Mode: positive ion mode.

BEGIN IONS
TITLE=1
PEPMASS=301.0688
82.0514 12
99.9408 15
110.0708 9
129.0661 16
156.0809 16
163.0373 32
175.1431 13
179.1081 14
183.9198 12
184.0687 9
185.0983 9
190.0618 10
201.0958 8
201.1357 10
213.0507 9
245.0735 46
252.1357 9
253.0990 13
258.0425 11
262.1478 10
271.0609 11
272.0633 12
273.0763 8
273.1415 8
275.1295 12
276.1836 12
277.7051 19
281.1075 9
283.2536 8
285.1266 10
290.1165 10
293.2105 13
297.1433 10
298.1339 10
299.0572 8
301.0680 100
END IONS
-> Tentative composition C16H13O6+. Some main peaks are unassigned, so the spectrum may be mixed. RT = 324 s

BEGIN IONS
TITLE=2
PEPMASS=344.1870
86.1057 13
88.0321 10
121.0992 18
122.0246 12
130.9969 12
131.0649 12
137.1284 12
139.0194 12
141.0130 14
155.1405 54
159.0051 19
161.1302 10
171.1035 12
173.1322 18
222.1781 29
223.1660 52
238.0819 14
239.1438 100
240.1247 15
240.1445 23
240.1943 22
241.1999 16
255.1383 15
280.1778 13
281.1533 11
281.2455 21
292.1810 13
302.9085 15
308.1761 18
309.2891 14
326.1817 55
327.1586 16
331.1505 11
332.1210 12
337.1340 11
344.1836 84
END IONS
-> Tentative composition C17H30NO4S+. A better scan would help confirm this. RT = 326 s

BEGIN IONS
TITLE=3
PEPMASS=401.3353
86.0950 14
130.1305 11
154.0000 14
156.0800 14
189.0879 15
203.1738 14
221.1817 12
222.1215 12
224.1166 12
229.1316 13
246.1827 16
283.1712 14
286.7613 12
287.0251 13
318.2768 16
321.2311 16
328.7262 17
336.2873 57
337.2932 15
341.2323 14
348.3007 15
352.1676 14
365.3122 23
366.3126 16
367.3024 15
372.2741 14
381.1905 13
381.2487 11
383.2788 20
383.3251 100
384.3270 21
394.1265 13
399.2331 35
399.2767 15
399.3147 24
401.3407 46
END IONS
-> Precursor loses 2 H2O to 365.3122. By mass alone: 156.0800 C11H10N+, 86.0950 C5H12N+. No confident formula. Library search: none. RT = 326 s

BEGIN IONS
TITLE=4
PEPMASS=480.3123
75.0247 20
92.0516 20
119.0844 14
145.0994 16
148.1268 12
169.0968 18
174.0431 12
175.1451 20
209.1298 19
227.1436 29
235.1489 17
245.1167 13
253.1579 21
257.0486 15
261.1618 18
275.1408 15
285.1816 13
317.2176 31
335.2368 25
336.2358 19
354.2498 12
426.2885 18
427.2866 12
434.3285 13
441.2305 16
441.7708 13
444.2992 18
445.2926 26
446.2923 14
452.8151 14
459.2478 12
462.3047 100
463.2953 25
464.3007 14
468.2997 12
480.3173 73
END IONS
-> By mass alone: 145.0994 C11H13+, 119.0844 C9H11+. No confident formula. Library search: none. RT = 327 s

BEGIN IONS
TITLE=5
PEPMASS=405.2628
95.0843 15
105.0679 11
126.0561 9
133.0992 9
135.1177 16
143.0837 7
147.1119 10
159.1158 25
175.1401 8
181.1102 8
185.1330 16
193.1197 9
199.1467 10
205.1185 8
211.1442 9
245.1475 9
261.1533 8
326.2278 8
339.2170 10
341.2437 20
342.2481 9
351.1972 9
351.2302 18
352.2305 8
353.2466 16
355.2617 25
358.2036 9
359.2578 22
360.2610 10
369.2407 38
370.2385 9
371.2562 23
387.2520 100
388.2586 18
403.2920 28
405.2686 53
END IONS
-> Precursor loses H2O to 387.2520, 2 H2O to 369.2407, CH2O2 to 359.2578, CH2O2 + H2O to 341.2437. By mass alone: 159.1158 C12H15+, 95.0843 C7H11+. No confident formula. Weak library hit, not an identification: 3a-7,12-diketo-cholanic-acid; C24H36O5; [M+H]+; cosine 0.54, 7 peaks. RT = 328 s

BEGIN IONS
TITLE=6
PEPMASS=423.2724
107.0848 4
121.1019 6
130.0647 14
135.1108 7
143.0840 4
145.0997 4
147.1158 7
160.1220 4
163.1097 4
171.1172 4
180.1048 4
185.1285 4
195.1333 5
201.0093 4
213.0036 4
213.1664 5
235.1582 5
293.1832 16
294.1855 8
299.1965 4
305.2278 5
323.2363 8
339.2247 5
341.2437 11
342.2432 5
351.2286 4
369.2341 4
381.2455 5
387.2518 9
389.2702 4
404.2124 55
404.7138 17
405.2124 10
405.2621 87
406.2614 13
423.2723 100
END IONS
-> Tentative composition C24H39O6+. RT = 330 s

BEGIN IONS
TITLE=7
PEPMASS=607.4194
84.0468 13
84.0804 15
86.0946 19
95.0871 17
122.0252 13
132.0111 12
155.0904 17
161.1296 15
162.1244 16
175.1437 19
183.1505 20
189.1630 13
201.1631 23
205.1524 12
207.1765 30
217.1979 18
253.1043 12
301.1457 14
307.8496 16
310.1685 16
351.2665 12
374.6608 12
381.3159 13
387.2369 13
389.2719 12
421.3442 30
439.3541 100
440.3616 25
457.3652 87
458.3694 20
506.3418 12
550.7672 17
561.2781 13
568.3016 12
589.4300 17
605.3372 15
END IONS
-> By mass alone: 86.0946 C5H12N+, 84.0804 C5H10N+. Possible markers: 86.0946 (leucine or isoleucine immonium), 84.0804 (lysine or pipecolate immonium). No confident formula. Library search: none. RT = 330 s

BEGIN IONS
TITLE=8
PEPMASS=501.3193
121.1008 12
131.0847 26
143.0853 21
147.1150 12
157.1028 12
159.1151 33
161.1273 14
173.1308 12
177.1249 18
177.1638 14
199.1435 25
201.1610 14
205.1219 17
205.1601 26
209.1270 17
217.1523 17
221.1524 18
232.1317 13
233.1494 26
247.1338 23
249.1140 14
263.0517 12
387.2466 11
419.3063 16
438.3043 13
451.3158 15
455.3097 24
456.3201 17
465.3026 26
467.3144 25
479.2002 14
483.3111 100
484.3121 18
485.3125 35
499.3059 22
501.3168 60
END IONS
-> Composition C30H45O6+; not identified further. RT = 331 s

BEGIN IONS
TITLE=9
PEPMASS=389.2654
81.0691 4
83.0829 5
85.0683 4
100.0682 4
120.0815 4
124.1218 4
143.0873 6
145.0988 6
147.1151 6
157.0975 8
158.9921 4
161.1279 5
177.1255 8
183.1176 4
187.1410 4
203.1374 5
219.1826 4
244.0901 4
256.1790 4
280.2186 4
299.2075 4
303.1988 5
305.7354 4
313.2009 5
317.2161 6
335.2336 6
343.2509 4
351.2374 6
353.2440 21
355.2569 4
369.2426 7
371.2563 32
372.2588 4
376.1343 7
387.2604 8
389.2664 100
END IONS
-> Precursor loses 2 H2O to 353.2440, 3 H2O to 335.2336. Candidate ion formulas, none certain: C24H37O4+ 0.78. If C24H37O4+: assigned ions: 371.2563 C24H35O3+, 353.2440 C24H33O2+, 335.2336 C24H31O+, 177.1255 C12H17O+, 147.1151 C11H15+, 145.0988 C11H13+, 81.0691 C6H9+. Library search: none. RT = 332 s

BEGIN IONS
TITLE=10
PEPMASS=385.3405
95.0867 3
327.6726 3
345.2060 4
350.3031 43 C22H40NO2+ (H2O + NH3 lost)
351.3094 13
367.3288 100 C22H43N2O2+ (H2O lost)
368.3303 25
369.2410 5
369.3335 5
371.2738 5
383.2700 6
383.3155 5
385.3392 60 C22H45N2O3+ (precursor)
END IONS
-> Ion C22H45N2O3+, likely [M+H]+ of C22H44N2O3; structure open. RT = 333 s

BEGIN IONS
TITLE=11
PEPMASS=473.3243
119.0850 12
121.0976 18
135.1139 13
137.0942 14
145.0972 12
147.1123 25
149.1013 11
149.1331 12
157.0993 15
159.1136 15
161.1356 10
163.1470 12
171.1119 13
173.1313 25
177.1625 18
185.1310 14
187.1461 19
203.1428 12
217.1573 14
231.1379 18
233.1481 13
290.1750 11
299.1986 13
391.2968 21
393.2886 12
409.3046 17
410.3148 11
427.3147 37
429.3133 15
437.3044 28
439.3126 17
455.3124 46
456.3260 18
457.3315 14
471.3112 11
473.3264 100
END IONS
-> Precursor loses H2O to 455.3124, CH2O2 to 427.3147, CH2O2 + H2O to 409.3046. By mass alone: 173.1313 C13H17+, 163.1470 C12H19+, 119.0850 C9H11+. No confident formula. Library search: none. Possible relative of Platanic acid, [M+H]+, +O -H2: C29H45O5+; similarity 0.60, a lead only. RT = 333 s

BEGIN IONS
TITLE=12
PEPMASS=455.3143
95.0848 10 C7H11+
121.1007 8 C9H13+
133.0986 15
145.1044 9
147.1161 8 C11H15+
149.0961 12
149.1309 8 C11H17+
159.1171 29
161.1327 10
163.1475 12 C12H19+
175.1466 26 C13H19+
183.1132 8
185.1346 12
186.1331 9
187.1466 17 C14H19+
189.1268 8 C13H17O+
193.1581 13 C13H21O+
203.1816 9
207.1742 11
209.1013 8
215.1429 11 C15H19O+
231.1365 11 C15H19O2+
233.1872 7 C16H25O+
249.1511 8
261.1441 20
276.1606 8
297.1885 8
315.1935 11 C20H27O3+
409.3073 30 C28H41O2+ (CH2O2 lost)
425.3114 20
426.3133 24
437.3035 99 C29H41O3+ (H2O lost)
438.3030 35
439.3246 8
453.2950 11
455.3148 100 C29H43O4+ (precursor)
END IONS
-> Tentative composition C29H43O4+. RT = 334 s

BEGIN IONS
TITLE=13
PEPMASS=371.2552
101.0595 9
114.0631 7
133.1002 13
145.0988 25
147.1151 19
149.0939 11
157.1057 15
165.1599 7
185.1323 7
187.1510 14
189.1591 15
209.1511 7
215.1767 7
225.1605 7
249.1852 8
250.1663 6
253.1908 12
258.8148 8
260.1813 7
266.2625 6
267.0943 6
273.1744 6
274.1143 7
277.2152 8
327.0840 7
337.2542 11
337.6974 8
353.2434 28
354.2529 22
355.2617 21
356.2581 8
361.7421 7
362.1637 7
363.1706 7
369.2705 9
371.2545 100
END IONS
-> Composition C24H35O3+; not identified further. A better scan would help confirm this. RT = 335 s

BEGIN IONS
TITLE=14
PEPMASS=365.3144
91.0527 8 C7H7+
92.0584 9
100.9904 7
113.0794 6
116.0721 11
119.0813 7 C4H11N2O2+
121.0999 6 C9H13+
133.0975 18
147.0765 9
152.1377 6
162.1339 7
165.0610 6
168.1388 6
171.1135 8
189.1570 7 C9H21N2O2+
191.1398 8
218.1995 7
242.1122 7
252.1250 9
257.1384 7
280.0671 7
288.2383 9
293.2004 8
301.1644 7
304.9876 8
320.1989 9
330.2784 24 C22H36NO+ (H2O + NH3 lost)
337.2062 10
347.2059 6
347.2351 9
347.3033 100 C22H39N2O+ (H2O lost)
348.3039 34
349.3104 20
363.1870 7
363.2708 7
363.2944 7
END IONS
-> Tentative composition C22H41N2O2+. RT = 336 s

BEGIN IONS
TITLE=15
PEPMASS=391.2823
119.0846 9 C9H11+
121.1053 8
133.1001 6 C10H13+
135.1155 7 C10H15+
145.0953 9
147.1156 20 C11H15+
149.1299 6
151.0708 6
159.1147 5 C12H15+
161.1321 20 C12H17+
162.1335 7
167.1061 6 C10H15O2+
175.1437 5
181.1163 5
185.1313 9 C14H17+
187.1422 5
197.1352 7
199.1465 9 C15H19+
207.1314 15
211.1485 5
213.1614 5 C16H21+
227.1519 7
229.1542 5
231.1749 7
247.1674 16 C16H23O2+
259.1609 5
285.1319 6
294.0586 5
355.2621 99 C24H35O2+ (2 H2O lost)
356.2640 19
371.2629 13
373.2706 100 C24H37O3+ (H2O lost)
374.2692 24
389.1911 7
389.2559 9
391.2864 7
END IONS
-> Tentatively cholic acid, CC(CCC(=O)O)C1CCC2C3C(O)CC4CC(O)CCC4(C)C3CC(O)C12C or a related isomer (C24H40O5, [M+H-H2O]+). RT = 337 s.
Ranked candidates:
- 3beta-Hydroxy-11-oxo-5beta-cholan-24-oic Acid, CC(CCC(=O)O)C1CCC2C3CCC4CC(O)CCC4(C)C3C(=O)CC12C as [M+H]+: 6%
- cholic acid, CC(CCC(=O)O)C1CCC2C3C(O)CC4CC(O)CCC4(C)C3CC(O)C12C as [M+H-H2O]+: 4%
- 3a,7k-chenodeoxy-cholic-acid, CC(CCC(=O)O)C1CCC2C3C(=O)CC4CC(O)CCC4(C)C3CCC12C as [M+H]+: 4%
- none of these: 86%

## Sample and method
Organism: Mus musculus
Acquired on: maXis
Preparation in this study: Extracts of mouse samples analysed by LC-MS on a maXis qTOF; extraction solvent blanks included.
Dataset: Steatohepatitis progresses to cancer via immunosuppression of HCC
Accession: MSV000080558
